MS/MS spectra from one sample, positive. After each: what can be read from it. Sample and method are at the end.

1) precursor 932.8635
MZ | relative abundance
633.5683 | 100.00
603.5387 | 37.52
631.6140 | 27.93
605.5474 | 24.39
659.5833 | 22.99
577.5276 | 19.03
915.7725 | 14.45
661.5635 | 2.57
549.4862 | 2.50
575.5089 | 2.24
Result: Ion formula C59H114NO6+; adduct and structure open. Retention time: 1752 s.

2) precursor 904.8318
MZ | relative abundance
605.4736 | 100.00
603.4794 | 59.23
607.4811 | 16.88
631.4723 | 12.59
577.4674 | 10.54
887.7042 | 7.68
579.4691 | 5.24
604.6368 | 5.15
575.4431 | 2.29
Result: Tentative composition C57H110NO6+. Much of the strong signal is not assigned to this ion. Retention time: 1731 s.

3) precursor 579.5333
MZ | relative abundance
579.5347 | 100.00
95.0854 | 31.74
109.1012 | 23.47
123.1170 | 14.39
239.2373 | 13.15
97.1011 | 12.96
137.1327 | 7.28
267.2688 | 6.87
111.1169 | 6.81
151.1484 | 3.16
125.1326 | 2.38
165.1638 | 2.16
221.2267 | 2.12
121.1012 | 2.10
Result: Tentative composition C37H71O4+. Retention time: 1720 s.
Annotated peaks: m/z 579.5347 C37H71O4+ (precursor) | m/z 267.2688 C18H35O+ | m/z 239.2373 C16H31O+ | m/z 221.2267 C16H29+ | m/z 165.1638 C12H21+ | m/z 151.1484 C11H19+ | m/z 137.1327 C10H17+ | m/z 125.1326 C9H17+ | m/z 123.1170 C9H15+ | m/z 121.1012 C9H13+ | m/z 111.1169 C8H15+ | m/z 109.1012 C8H13+ | m/z 97.1011 C7H13+ | m/z 95.0854 C7H11+

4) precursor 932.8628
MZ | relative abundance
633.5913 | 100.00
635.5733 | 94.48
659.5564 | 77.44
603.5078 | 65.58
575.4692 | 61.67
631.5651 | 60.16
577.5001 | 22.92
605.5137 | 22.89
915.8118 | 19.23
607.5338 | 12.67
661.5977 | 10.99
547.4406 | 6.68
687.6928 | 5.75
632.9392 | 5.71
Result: Ion formula C59H114NO6+; adduct and structure open. Much of the strong signal is not assigned to this ion. Retention time: 1763 s.

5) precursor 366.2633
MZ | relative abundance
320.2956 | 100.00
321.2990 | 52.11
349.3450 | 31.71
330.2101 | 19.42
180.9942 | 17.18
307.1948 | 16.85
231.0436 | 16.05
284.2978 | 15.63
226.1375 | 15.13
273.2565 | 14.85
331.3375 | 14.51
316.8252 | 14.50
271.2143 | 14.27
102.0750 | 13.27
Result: Tentative composition C21H36NO4+. A better scan would help confirm this. Retention time: 1769 s.

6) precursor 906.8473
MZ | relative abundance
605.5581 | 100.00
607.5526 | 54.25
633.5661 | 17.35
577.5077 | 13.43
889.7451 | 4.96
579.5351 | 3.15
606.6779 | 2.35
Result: Ion formula C57H112NO6+; adduct and structure open. Retention time: 1762 s.

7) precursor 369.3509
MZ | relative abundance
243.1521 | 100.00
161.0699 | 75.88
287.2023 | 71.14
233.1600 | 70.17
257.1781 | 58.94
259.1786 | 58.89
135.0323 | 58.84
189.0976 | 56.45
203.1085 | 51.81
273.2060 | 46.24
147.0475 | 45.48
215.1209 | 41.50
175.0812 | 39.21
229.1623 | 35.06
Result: Ion formula C27H45+; adduct and structure open. A better scan would help confirm this. Much of the strong signal is not assigned to this ion. Retention time: 1737 s.

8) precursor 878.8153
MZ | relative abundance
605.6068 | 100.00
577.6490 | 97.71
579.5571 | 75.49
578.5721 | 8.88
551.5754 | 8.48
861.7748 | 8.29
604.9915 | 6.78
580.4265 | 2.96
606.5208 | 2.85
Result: Tentative composition C55H108NO6+. Retention time: 1713 s.

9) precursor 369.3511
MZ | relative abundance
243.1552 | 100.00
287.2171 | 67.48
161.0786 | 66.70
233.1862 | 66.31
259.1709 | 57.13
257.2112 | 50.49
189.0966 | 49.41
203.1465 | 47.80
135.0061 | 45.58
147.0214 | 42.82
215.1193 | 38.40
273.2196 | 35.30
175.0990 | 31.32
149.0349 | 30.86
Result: Ion formula C27H45+; adduct and structure open. A better scan would help confirm this. Much of the strong signal is not assigned to this ion. Retention time: 1726 s.

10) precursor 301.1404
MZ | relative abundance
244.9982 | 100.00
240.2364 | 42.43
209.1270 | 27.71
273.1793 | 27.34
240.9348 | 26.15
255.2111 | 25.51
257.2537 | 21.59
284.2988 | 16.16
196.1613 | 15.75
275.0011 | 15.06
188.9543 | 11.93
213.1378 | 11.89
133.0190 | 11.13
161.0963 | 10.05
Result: Tentative composition C16H22NaO4+. A better scan would help confirm this. Much of the strong signal is not assigned to this ion. Retention time: 1775 s.

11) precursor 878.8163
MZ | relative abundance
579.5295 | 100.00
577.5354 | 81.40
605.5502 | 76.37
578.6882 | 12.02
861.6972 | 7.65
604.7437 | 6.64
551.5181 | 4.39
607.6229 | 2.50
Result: Tentative composition C55H108NO6+. A better scan would help confirm this. Retention time: 1731 s.

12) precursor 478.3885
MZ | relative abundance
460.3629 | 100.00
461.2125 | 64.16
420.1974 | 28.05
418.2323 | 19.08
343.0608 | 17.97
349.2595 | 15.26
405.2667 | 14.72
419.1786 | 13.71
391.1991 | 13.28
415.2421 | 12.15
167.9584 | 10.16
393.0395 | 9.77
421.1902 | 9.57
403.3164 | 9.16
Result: Tentative composition C29H52NO4+. Much of the strong signal is not assigned to this ion. Retention time: 1766 s.

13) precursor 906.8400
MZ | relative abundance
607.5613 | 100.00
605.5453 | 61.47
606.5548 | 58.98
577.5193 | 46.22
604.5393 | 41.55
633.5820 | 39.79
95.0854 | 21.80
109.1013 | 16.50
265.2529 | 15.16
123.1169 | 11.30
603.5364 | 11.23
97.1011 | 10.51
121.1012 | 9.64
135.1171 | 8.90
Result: Ion formula C57H110NO6+; adduct and structure open. What was isolated is the M+2 isotope of that ion. Retention time: 1722 s.

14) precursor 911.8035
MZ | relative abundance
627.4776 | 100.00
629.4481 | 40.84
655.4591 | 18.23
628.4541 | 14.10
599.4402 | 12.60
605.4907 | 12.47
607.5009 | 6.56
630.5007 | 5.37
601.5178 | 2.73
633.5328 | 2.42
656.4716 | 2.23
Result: Ion formula C57H108NaO6+; adduct and structure open. A better scan would help confirm this. Much of the strong signal is not assigned to this ion. Retention time: 1754 s.

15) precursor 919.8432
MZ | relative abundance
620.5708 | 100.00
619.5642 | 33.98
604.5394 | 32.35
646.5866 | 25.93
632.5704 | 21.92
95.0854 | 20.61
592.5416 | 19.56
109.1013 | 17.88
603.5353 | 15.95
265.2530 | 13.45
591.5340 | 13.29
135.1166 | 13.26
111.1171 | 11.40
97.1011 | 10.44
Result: Ion formula C57H111N2O6+; adduct and structure open. Another ion of the same compound would help confirm this. Estimated probability 0.93. Retention time: 1726 s.
Annotated peaks: m/z 603.5353 C39H71O4+ | m/z 591.5340 C38H71O4+ | m/z 265.2530 C18H33O+ | m/z 135.1166 C10H15+ | m/z 111.1171 C8H15+ | m/z 109.1013 C8H13+ | m/z 97.1011 C7H13+ | m/z 95.0854 C7H11+

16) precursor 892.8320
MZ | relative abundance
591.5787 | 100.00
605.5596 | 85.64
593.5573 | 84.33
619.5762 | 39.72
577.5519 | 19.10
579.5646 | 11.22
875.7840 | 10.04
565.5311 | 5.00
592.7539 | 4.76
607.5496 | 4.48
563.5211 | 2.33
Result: Ion formula C56H110NO6+; adduct and structure open. Retention time: 1732 s.

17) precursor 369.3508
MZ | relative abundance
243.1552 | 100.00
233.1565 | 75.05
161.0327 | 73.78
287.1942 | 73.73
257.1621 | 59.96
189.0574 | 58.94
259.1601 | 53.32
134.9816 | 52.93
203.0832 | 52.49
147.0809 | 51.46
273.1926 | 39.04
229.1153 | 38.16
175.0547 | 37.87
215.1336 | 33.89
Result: Ion formula C27H45+; adduct and structure open. A better scan would help confirm this. Much of the strong signal is not assigned to this ion. Retention time: 1717 s.

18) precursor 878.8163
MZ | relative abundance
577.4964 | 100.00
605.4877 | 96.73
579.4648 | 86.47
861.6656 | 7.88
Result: Tentative composition C55H108NO6+. Much of the strong signal is not assigned to this ion. Retention time: 1722 s.

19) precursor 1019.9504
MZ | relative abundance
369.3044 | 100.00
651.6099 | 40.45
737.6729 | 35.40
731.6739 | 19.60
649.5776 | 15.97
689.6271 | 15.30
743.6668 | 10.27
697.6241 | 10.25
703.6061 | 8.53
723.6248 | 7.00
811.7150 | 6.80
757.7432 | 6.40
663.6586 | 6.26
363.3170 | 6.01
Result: Tentative composition C72H123O2+. A better scan would help confirm this. Much of the strong signal is not assigned to this ion. Retention time: 1742 s.

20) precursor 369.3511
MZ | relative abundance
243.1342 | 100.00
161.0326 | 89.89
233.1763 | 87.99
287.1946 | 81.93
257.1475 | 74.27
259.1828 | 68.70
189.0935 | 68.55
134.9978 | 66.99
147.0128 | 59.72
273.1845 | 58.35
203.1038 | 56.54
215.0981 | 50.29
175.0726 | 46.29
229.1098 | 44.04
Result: Ion formula C27H45+; adduct and structure open. A better scan would help confirm this. Much of the strong signal is not assigned to this ion. Retention time: 1756 s.

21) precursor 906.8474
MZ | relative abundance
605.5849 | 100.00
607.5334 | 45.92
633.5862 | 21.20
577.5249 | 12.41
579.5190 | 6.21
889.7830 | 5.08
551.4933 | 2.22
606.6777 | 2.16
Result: Ion formula C57H112NO6+; adduct and structure open. Retention time: 1751 s.

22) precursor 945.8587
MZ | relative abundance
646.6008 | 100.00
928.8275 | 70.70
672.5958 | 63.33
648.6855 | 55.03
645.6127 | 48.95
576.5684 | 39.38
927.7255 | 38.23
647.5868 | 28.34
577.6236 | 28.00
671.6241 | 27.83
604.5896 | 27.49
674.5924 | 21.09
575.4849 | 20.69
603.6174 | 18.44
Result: Tentative composition C59H113N2O6+. Another ion of the same compound would help confirm this. Retention time: 1725 s.

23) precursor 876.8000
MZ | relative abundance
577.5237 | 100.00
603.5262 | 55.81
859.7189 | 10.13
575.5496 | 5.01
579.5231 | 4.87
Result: Tentative composition C55H106NO6+. A better scan would help confirm this. Retention time: 1718 s.

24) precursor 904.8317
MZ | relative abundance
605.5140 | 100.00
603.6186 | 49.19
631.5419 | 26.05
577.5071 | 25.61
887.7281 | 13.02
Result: Tentative composition C57H110NO6+. A better scan would help confirm this. Estimated probability 0.79. Retention time: 1713 s.
Annotated peaks: m/z 605.5140 C38H69O5+ | m/z 577.5071 C36H67NO4+•

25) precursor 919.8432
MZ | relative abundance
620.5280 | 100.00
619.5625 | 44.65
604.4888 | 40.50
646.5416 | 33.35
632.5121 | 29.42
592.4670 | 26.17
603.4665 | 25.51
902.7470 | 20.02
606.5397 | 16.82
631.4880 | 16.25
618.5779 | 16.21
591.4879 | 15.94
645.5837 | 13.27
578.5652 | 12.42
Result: Ion formula C57H111N2O6+; adduct and structure open. Another ion of the same compound would help confirm this. Retention time: 1727 s.

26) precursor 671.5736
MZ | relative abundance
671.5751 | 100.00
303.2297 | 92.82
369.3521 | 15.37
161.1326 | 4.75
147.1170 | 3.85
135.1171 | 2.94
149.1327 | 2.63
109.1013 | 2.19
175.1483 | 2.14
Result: A weak lead: CE 18:2, C45H76O2, [M+Na]+. Estimated probability 0.58. Retention time: 1729 s.
Annotated peaks: m/z 671.5751 C45H76NaO2+ (precursor) | m/z 369.3521 C27H45+ | m/z 303.2297 C18H32NaO2+ | m/z 161.1326 C12H17+ | m/z 147.1170 C11H15+

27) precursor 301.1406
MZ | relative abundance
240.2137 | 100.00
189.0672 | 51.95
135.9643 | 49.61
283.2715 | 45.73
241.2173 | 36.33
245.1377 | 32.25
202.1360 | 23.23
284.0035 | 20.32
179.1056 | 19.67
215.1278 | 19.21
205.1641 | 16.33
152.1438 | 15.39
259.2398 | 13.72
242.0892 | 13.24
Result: Tentative composition C16H22NaO4+. A better scan would help confirm this. Much of the strong signal is not assigned to this ion. Retention time: 1765 s.

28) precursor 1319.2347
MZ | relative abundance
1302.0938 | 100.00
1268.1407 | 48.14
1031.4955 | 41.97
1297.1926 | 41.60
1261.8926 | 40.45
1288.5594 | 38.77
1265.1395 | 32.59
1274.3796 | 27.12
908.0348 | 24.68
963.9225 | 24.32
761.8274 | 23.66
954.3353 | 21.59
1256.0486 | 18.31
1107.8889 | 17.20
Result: Ion formula C90H160NO4+; adduct and structure open. Another ion of the same compound would help confirm this. Much of the strong signal is not assigned to this ion. Retention time: 1740 s.

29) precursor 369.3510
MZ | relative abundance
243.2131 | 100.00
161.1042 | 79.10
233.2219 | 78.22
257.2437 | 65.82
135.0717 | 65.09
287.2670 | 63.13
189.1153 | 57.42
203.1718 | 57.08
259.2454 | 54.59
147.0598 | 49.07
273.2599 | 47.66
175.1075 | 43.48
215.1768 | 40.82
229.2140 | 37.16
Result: Tentative composition C27H45+. A better scan would help confirm this. Much of the strong signal is not assigned to this ion. Retention time: 1764 s.

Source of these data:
Sample origin: Homo sapiens
Acquired on: LTQ Velos ETD
Material: blood plasma
Method: LC-MS/MS lipidomics, positive mode
Clinical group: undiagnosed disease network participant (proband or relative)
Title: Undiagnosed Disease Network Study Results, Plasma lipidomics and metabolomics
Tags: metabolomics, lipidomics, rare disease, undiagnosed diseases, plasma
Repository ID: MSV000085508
